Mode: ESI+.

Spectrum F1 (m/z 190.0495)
162.0550 999 C9H8NO2+ loss of CO
190.0500 864 precursor
173.0542 58
73.8753 16
55.0184 16
175.8360 16
71.0327 14
Assignment: Ion C10H8NO3+, likely [M+H]+ of C10H7NO3; structure open. Estimated probability 0.86. Observed at 1.2 min.
Chance of each structure for C10H7NO3 [M+H]+: Kynurenic acid, O=C(O)c1cc(=O)c2ccccc2[nH]1, p=0.47; not listed, p=0.53

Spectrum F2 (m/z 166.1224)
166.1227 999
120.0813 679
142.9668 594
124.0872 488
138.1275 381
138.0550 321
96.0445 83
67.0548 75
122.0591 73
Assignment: Tentative composition C10H16NO+. Possibly formed in the source. Observed at 1.3 min.

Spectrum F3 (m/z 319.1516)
277.1296 999 C13H17N4O3+ loss of CH2N2
319.1526 739 precursor
302.1254 477 C14H16N5O3+ loss of NH3
259.1186 213 C13H15N4O2+ loss of CH4N2O
273.1241 145
136.0758 132 C8H10NO+
231.0774 125 C12H11N2O3+ loss of C2H8N4
301.1834 121
284.1150 75 C14H14N5O2+ loss of H2O + NH3
174.1311 72
70.0657 66 C4H8N+
76.9992 63
229.1525 60
64.9965 50
Assignment: Tentative composition C14H19N6O3+. Estimated probability 0.77. Observed at 1.5 min.

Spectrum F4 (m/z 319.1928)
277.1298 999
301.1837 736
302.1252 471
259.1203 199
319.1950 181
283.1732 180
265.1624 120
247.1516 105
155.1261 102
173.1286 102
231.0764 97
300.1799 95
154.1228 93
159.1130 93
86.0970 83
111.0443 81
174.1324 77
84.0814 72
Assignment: Neutral losses: H2O to 301.1837, 2 H2O to 283.1732, 3 H2O to 265.1624. Small ions: 111.0443 C6H7O2+, 86.0970 C5H12N+, 84.0814 C5H10N+. Observed at 1.9 min.

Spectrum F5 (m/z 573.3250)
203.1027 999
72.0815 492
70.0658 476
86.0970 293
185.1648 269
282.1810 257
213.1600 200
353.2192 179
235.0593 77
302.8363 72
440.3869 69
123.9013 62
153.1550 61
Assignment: Small ions: 86.0970 C5H12N+, 70.0658 C4H8N+. Often a marker: 86.0970 (leucine or isoleucine immonium), 70.0658 (proline immonium); isomers are possible. Observed at 2.0 min.

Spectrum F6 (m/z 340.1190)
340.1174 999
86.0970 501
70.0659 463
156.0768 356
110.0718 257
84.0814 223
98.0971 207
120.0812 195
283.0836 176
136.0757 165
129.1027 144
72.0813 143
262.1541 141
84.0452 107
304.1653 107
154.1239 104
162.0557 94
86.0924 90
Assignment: Small ions: 156.0768 C6H10N3O2+, 136.0757 C8H10NO+, 129.1027 C6H13N2O+, 120.0812 C8H10N+, 110.0718 C5H8N3+, 98.0971 C6H12N+, 86.0970 C5H12N+, 84.0814 C5H10N+, 72.0813 C4H10N+. Often a marker: 136.0757 (tyrosine immonium), 120.0812 (phenylalanine immonium), 110.0718 (histidine immonium); isomers are possible. Observed at 2.0 min.

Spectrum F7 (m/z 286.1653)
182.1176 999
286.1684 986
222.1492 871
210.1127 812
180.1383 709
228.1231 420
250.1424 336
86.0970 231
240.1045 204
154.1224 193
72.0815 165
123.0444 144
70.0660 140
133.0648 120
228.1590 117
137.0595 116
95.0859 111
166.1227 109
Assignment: Formula candidates: C14H24NO5+, score 0.45. Neutral losses: CH2O2 + H2O to 222.1492, C5H8O4 to 154.1224. Small ions: 166.1227 C10H16NO+, 123.0444 C7H7O2+, 95.0859 C7H11+, 86.0970 C5H12N+. Often a marker: 86.0970 (leucine or isoleucine immonium); isomers are possible. Observed at 2.1 min.

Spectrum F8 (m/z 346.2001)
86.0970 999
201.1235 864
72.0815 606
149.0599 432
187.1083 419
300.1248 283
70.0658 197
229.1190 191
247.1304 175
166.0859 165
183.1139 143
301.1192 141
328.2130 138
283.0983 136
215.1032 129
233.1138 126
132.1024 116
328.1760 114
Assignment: Small ions: 132.1024 C6H14NO2+, 86.0970 C5H12N+. Often a marker: 86.0970 (leucine or isoleucine immonium); isomers are possible. Observed at 2.1 min.

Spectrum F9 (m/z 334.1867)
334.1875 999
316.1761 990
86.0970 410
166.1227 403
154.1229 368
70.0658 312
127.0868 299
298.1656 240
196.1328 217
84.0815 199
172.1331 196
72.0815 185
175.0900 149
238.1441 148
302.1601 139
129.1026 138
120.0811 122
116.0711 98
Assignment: Formula candidates: C15H28NO7+, score 0.84. Top candidate: [M+H]+ of C15H27NO7. Under C15H28NO7+: fragment formulas: 316.1761 C15H26NO6+, 302.1601 C14H24NO6+, 298.1656 C15H24NO5+, 238.1441 C13H20NO3+, 196.1328 C11H18NO2+, 172.1331 C9H18NO2+, 166.1227 C10H16NO+, 154.1229 C9H16NO+, 120.0811 C8H10N+, 116.0711 C5H10NO2+, 86.0970 C5H12N+, 84.0815 C5H10N+, 72.0815 C4H10N+, 70.0658 C4H8N+. Neutral losses: H2O to 316.1761, 2 H2O to 298.1656, C6H10O5 to 172.1331, C6H12O6 to 154.1229. Observed at 2.2 min.

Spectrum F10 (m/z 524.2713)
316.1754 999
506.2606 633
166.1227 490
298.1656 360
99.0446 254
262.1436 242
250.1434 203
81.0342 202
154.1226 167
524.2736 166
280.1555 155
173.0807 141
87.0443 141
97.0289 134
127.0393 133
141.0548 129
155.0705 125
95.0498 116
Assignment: Formula candidates: C23H42NO12+, score 0.75. Under C23H42NO12+: main product ions: 506.2606 C23H40NO11+, 316.1754 C15H26NO6+, 298.1656 C15H24NO5+, 280.1555 C15H22NO4+, 262.1436 C15H20NO3+, 250.1434 C14H20NO3+, 173.0807 C8H13O4+, 166.1227 C10H16NO+, 155.0705 C8H11O3+, 154.1226 C9H16NO+, 141.0548 C7H9O3+, 127.0393 C6H7O3+, 99.0446 C5H7O2+, 97.0289 C5H5O2+, 95.0498 C6H7O+, 87.0443 C4H7O2+, 81.0342 C5H5O+. Neutral losses: H2O to 506.2606. Observed at 2.2 min.

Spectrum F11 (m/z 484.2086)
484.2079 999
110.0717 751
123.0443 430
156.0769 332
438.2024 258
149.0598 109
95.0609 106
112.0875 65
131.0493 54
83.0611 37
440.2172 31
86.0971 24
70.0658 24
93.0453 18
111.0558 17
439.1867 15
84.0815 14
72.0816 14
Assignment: Formula candidates: C25H30N3O7+, score 0.20. Small ions: 156.0769 C6H10N3O2+, 123.0443 C7H7O2+, 112.0875 C5H10N3+, 110.0717 C5H8N3+, 95.0609 C5H7N2+. Often a marker: 110.0717 (histidine immonium); isomers are possible. Observed at 2.2 min.

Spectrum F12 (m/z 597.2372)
597.2360 999 precursor
70.0659 151 C4H8N+
84.0814 137 C5H10N+
403.1558 136 C25H23O5+
136.0756 116 C8H10NO+
579.2220 112
86.0971 104 C5H12N+
526.5825 83
417.1722 73
222.7408 70
110.0726 66
137.9778 61
72.0817 58 C4H10N+
Assignment: Tentative composition C30H37N4O7S+. Estimated probability 0.60. Observed at 2.3 min.

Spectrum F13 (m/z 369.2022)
184.1333 999 C10H18NO2+
166.1228 876 C10H16NO+
369.2019 581 precursor
198.0760 435 C9H12NO4+
84.0814 388 C5H10N+
172.1333 292 C9H18NO2+
86.0970 280 C5H12N+
72.0815 271 C4H10N+
152.0705 271 C8H10NO2+
70.0658 242 C4H8N+
222.1489 182 C13H20NO2+
129.1026 141 C6H13N2O+
154.1228 138 C9H16NO+
120.0810 131 C8H10N+
84.0451 128 C4H6NO+
110.0719 119
136.0755 97 C8H10NO+
240.1595 80 C13H22NO3+
Assignment: Tentative composition C18H29N2O6+. Another ion of the same compound would help confirm this. Estimated probability 0.70. Observed at 2.3 min.

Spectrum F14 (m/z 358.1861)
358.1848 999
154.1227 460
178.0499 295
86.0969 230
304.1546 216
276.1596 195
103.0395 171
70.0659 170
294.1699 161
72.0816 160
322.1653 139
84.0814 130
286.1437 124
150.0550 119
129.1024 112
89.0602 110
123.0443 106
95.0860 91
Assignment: Formula candidates: C17H28NO7+, score 0.73. Under C17H28NO7+: main product ions: 322.1653 C17H24NO5+, 304.1546 C17H22NO4+, 294.1699 C16H24NO4+, 286.1437 C17H20NO3+, 276.1596 C16H22NO3+, 178.0499 C9H8NO3+, 154.1227 C9H16NO+, 150.0550 C8H8NO2+, 123.0443 C7H7O2+, 103.0395 C4H7O3+, 95.0860 C7H11+, 89.0602 C4H9O2+. Neutral losses: 2 H2O to 322.1653, 3 H2O to 304.1546, CH2O2 + H2O to 294.1699. Observed at 2.3 min.

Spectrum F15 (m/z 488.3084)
86.0970 999 C5H12N+
72.0815 992 C4H10N+
256.1660 527 C12H22N3O3+
129.1023 461 C6H13N2O+
136.0758 331 C8H10NO+
70.0659 273 C4H8N+
84.0813 204 C5H10N+
84.0450 187 C4H6NO+
157.0974 183 C7H13N2O2+
185.1650 149 C10H21N2O+
102.0554 141 C4H8NO2+
211.1436 134 C11H19N2O2+
215.1393 111 C10H19N2O3+
213.1591 101
183.1128 93 C9H15N2O2+
301.0703 88
147.1134 85 C6H15N2O2+
171.1123 84 C8H15N2O2+
Assignment: Ion C22H42N5O7+, likely [M+H]+ of C22H41N5O7; structure open. Estimated probability 0.80. Observed at 2.3 min.

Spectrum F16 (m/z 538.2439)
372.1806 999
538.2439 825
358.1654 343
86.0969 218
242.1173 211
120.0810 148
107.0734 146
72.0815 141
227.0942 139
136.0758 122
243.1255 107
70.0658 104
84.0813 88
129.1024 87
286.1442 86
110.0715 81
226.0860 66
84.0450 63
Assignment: Small ions: 136.0758 C8H10NO+, 129.1024 C6H13N2O+, 120.0810 C8H10N+, 110.0715 C5H8N3+, 86.0969 C5H12N+, 84.0813 C5H10N+, 84.0450 C4H6NO+, 72.0815 C4H10N+. Often a marker: 86.0969 (leucine or isoleucine immonium); isomers are possible. Observed at 2.4 min.

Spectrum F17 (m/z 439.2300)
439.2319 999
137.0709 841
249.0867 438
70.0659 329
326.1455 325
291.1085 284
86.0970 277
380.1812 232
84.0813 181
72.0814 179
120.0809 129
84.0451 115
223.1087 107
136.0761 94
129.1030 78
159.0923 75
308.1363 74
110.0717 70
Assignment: Small ions: 159.0923 C10H11N2+, 137.0709 C7H9N2O+, 136.0761 C8H10NO+, 129.1030 C6H13N2O+, 120.0809 C8H10N+, 110.0717 C5H8N3+, 86.0970 C5H12N+, 84.0813 C5H10N+, 84.0451 C4H6NO+, 72.0814 C4H10N+. Often a marker: 120.0809 (phenylalanine immonium), 86.0970 (leucine or isoleucine immonium), 84.0813 (lysine or pipecolate immonium); isomers are possible. Observed at 2.4 min.

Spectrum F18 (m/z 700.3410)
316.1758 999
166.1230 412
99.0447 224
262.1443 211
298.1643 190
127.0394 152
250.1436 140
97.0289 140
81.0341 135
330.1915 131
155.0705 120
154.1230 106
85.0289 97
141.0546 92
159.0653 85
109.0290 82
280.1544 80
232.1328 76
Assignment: Small ions: 166.1230 C10H16NO+, 159.0653 C7H11O4+, 155.0705 C8H11O3+, 154.1230 C9H16NO+, 141.0546 C7H9O3+, 127.0394 C6H7O3+, 109.0290 C6H5O2+, 99.0447 C5H7O2+, 97.0289 C5H5O2+, 85.0289 C4H5O2+, 81.0341 C5H5O+. Observed at 2.5 min.

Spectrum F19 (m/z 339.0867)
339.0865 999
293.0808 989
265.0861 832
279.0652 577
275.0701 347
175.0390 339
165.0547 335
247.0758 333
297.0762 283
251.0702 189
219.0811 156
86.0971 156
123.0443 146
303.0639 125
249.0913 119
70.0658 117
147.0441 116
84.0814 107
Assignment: Formula candidates: C11H19N2O8S+, score 0.21. Neutral losses: CH2O2 to 293.0808, C2H4O2 to 279.0652, CH2O2 + H2O to 275.0701, C2H2O3 to 265.0861. Small ions: 123.0443 C7H7O2+, 86.0971 C5H12N+, 84.0814 C5H10N+, 70.0658 C4H8N+. Often a marker: 86.0971 (leucine or isoleucine immonium); isomers are possible. Observed at 2.5 min.

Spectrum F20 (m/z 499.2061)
171.0765 999 C7H11N2O3+
499.2078 855 precursor
123.0443 334 C7H7O2+
125.0713 99 C6H9N2O+
149.0598 93 C9H9O2+
70.0659 90 C4H8N+
86.0971 82 C5H12N+
72.0816 58 C4H10N+
84.0813 48 C5H10N+
453.2007 47 C23H30N2NaO6+ loss of CH2O2
110.0718 40
131.0493 38
96.0687 35
120.0808 31
136.0757 30
84.0451 26
116.0710 24
137.0596 21
Assignment: Tentative composition C24H32N2NaO8+. Another ion of the same compound would help confirm this. Estimated probability 0.56. Observed at 2.5 min.

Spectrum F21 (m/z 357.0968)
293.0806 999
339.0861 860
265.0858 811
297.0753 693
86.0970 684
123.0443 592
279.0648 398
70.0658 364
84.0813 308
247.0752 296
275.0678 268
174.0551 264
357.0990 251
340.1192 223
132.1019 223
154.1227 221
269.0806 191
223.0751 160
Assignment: Neutral losses: H2O to 339.0861, C2H4O2 to 297.0753, CH2O2 + H2O to 293.0806. Small ions: 154.1227 C9H16NO+, 132.1019 C6H14NO2+, 123.0443 C7H7O2+, 86.0970 C5H12N+, 84.0813 C5H10N+, 70.0658 C4H8N+. Often a marker: 86.0970 (leucine or isoleucine immonium), 84.0813 (lysine or pipecolate immonium), 70.0658 (proline immonium); isomers are possible. Observed at 2.5 min.

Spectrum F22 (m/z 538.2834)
330.1915 999 C16H28NO6+
520.2757 952 C24H42NO11+ loss of H2O
166.1226 689 C10H16NO+
262.1437 556 C15H20NO3+
316.1753 448 C15H26NO6+
294.1701 387 C16H24NO4+
232.1336 320 C14H18NO2+
86.0969 313 C5H12N+
99.0444 297 C5H7O2+
250.1441 264 C14H20NO3+
312.1818 261 C16H26NO5+
81.0343 239 C5H5O+
97.0290 204 C5H5O2+
111.0444 203 C6H7O2+
84.0814 188 C5H10N+
298.1652 187 C15H24NO5+
154.1232 183 C9H16NO+
70.0658 180 C4H8N+
Assignment: Tentative composition C24H44NO12+. Estimated probability 0.69. Observed at 2.5 min.

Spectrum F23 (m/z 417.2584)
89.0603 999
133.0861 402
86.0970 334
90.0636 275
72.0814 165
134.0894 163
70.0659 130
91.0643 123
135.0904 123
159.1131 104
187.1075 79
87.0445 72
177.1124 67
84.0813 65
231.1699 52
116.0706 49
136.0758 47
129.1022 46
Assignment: Formula candidates: C20H37N2O7+, score 0.11. Small ions: 159.1131 C7H15N2O2+, 133.0861 C6H13O3+, 89.0603 C4H9O2+, 87.0445 C4H7O2+, 86.0970 C5H12N+, 84.0813 C5H10N+, 72.0814 C4H10N+. Often a marker: 133.0861 (polyethylene glycol unit), 89.0603 (polyethylene glycol unit), 86.0970 (leucine or isoleucine immonium); isomers are possible. Observed at 2.5 min.

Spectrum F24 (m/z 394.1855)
166.1227 999 C10H16NO+
136.0758 884 C8H10NO+
154.1226 608 C9H16NO+
394.1861 594 precursor
235.1442 422
86.0970 383 C5H12N+
72.0815 295 C4H10N+
120.0807 169 C8H10N+
358.1658 140 C20H24NO5+ loss of 2 H2O
70.0658 125 C4H8N+
205.0495 123 C11H9O4+
249.1599 109
263.1385 102
84.0812 92 C5H10N+
177.0545 92 C10H9O3+
163.0393 82 C9H7O3+
138.1273 81 C9H16N+
196.1333 73 C11H18NO2+
Assignment: Tentative composition C20H28NO7+. Estimated probability 0.80. Observed at 2.6 min.

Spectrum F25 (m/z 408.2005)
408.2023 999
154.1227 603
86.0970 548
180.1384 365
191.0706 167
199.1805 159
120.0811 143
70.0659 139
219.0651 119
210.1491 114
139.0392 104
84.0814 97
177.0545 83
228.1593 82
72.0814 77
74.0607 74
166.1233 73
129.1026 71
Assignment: Formula candidates: C21H30NO7+, score 0.17. Small ions: 166.1233 C10H16NO+, 154.1227 C9H16NO+, 139.0392 C7H7O3+, 129.1026 C6H13N2O+, 120.0811 C8H10N+, 86.0970 C5H12N+, 84.0814 C5H10N+, 74.0607 C3H8NO+, 72.0814 C4H10N+. Often a marker: 120.0811 (phenylalanine immonium), 86.0970 (leucine or isoleucine immonium), 84.0814 (lysine or pipecolate immonium); isomers are possible. Observed at 2.6 min.

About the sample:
Species: Homo sapiens
Instrument: Q Exactive
Study design: Pilot study of an anti-inflammatory diet in patients with active rheumatoid arthritis. Plasma and fecal samples were collected from each patient at three time points (T1, T2, T3) during the diet. Food items and blanks were also run.
Method: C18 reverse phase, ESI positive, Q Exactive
Extract: methanol-water (1:1)
Treatment: anti-inflammatory diet
Material: feces
Time: visit T1
Clinical group: rheumatoid arthritis
Study: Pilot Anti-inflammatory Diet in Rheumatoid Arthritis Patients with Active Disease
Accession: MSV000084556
